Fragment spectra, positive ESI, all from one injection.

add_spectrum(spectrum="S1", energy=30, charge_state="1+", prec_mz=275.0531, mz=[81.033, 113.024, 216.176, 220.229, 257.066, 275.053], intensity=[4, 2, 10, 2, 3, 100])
Ion formula C9H16KO7+; adduct and structure open. This ion alone may not settle the call. RT 4.6 min.

add_spectrum(spectrum="S2", energy=30, charge_state="1+", prec_mz=379.0964, mz=[85.028, 217.043, 379.096], intensity=[1, 100, 41], ann=["", "C11H9N2OS+", "C17H19N2O6S+ (precursor)"])
Ion formula probably C17H19N2O6S+. RT 4.7 min.
Chance of each structure for C17H18N2O6S [M+H]+: 0.20 Hydroxycamalexin-O-hexoside, OCC1OC(Oc2ccc3[nH]cc(-c4nccs4)c3c2)C(O)C(O)C1O; 0.05 Cc1cc(-c2ccco2)c(C#N)c(=S)n1C1OC(CO)C(O)C(O)C1O; 0.75 none of these

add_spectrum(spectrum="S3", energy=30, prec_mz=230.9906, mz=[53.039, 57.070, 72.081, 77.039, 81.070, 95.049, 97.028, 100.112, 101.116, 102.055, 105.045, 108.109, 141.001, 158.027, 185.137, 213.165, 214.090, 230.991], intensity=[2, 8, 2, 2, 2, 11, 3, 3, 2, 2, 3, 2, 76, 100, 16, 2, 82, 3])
Unassigned. The spectrum may be mixed. RT 4.7 min.

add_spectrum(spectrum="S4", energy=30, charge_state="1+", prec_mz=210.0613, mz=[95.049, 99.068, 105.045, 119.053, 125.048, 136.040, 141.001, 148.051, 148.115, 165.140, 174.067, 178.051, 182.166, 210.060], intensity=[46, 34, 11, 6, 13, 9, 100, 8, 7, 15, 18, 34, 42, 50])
Unknown. RT 4.7 min.

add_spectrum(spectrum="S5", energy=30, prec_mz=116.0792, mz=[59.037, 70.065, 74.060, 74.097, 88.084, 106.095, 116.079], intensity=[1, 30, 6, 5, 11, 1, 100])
Precursor loses CO to 88.084. RT 4.7 min.

add_spectrum(spectrum="S6", energy=30, charge_state="1+", prec_mz=121.0860, mz=[59.049, 79.054, 89.060, 91.054, 93.070, 105.070], intensity=[100, 11, 4, 5, 21, 5], ann=["C3H7O+ (loss of C2H6O2)", "", "", "", "", ""])
Tentatively 2-(2-Methoxyethoxy)ethanol, COCCOCCO (C5H12O3, [M+H]+). Likely class: Organooxygen compounds. This scan alone may not settle the call. RT 4.8 min.
Chance of each structure for C5H12O3 [M+H]+: 0.70 2-(2-Methoxyethoxy)ethanol, COCCOCCO; 0.30 none of these

add_spectrum(spectrum="S7", energy=30, charge_state="1+", prec_mz=305.1211, mz=[93.070, 143.068, 167.107, 305.121], intensity=[1, 2, 1, 100], ann=["C7H9+", "C5H12NaO3+", "C10H15O2+", "C11H22NaO8+ (precursor)"])
Ion formula probably C11H22NaO8+. This scan alone may not settle the call. RT 4.8 min.

add_spectrum(spectrum="S8", energy=30, charge_state="1+", prec_mz=293.0992, mz=[70.065, 72.081, 114.037, 116.071, 119.053, 130.033, 136.079, 158.027, 178.036, 211.090, 229.101, 275.088, 293.099], intensity=[25, 1, 18, 100, 2, 2, 1, 2, 14, 3, 24, 4, 9], ann=["C4H8N+", "", "C5H8NS+", "C5H10NO2+", "", "", "", "", "C6H12NOS2+", "", "C10H17N2O2S+ (loss of CH4OS)", "", "C11H21N2O3S2+ (precursor)"])
Likely formula C11H20N2O3S2 ([M+H]+, ion C11H21N2O3S2+). Likely class: Carboxylic acids and derivatives. RT 4.8 min.

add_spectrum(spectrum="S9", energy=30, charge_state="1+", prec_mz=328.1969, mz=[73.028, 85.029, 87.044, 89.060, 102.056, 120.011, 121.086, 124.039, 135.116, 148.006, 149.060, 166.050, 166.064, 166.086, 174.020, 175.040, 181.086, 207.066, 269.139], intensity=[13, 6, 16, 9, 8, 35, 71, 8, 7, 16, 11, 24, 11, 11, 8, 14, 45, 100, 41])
By mass alone: 124.039 C6H6NO2+, 121.086 C5H13O3+, 89.060 C4H9O2+, 87.044 C4H7O2+, 85.029 C4H5O2+, 73.028 C3H5O2+. RT 4.8 min.

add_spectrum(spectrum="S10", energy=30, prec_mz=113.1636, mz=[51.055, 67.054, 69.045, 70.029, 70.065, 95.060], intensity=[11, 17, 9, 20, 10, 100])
No confident match or formula. RT 4.8 min.

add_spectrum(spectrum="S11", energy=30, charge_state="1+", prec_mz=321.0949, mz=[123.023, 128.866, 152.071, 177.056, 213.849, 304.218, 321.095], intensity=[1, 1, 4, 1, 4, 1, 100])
Ion formula C11H22KO8+; adduct and structure open. This ion alone may not settle the call. RT 4.8 min.

add_spectrum(spectrum="S12", energy=30, charge_state="1+", prec_mz=350.1448, mz=[85.029, 111.044, 127.039, 139.039, 145.050, 171.065, 180.087], intensity=[7, 2, 3, 43, 1, 100, 2], ann=["C4H5O2+", "", "", "C7H7O3+", "", "C8H11O4+", ""])
Tentatively COc1ccc(O)c(OC2OC(CO)C(O)C(O)C2O)c1OC or a related isomer (C14H20O9, [M+NH4]+). Likely class: Organooxygen compounds. RT 4.8 min.
Chance of each structure for C14H20O9 [M+NH4]+: 0.23 Koaburaside, COc1cc(OC2OC(CO)C(O)C(O)C2O)cc(OC)c1O; 0.10 Leonuriside A, COc1cc(O)cc(OC)c1OC1OC(CO)C(O)C(O)C1O; 0.05 COc1ccc(O)c(OC2OC(CO)C(O)C(O)C2O)c1OC; 0.62 none of these

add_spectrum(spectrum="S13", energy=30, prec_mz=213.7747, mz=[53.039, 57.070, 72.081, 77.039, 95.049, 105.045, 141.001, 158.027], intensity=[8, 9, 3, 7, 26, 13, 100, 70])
Unknown. RT 4.9 min.

add_spectrum(spectrum="S14", energy=30, charge_state="1+", prec_mz=104.1069, mz=[58.065, 59.073, 60.081, 104.107], intensity=[2, 1, 28, 100], ann=["C3H8N+ (loss of C2H6O)", "", "C3H10N+ (loss of C2H4O)", "C5H14NO+ (precursor)"])
Tentatively Choline, C[N+](C)(C)CCO or a related isomer (C5H14NO, [M]+). Likely class: Organonitrogen compounds. RT 4.9 min.
Chance of each structure for C5H14NO [M]+: 0.47 Choline, C[N+](C)(C)CCO; 0.53 none of these

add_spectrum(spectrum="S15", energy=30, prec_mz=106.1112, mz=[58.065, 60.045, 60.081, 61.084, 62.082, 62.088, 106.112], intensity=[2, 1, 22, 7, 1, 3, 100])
By mass alone: 60.081 C3H10N+. RT 4.9 min.

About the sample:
Sample origin: Arabidopsis thaliana
Mass spectrometer: Thermo Q Exactive HF hybrid Orbitrap
Material: plant tissue
Method: HILIC amide, positive mode
Study: Arabidopsis Nit1 knockout metabolomics
Accession: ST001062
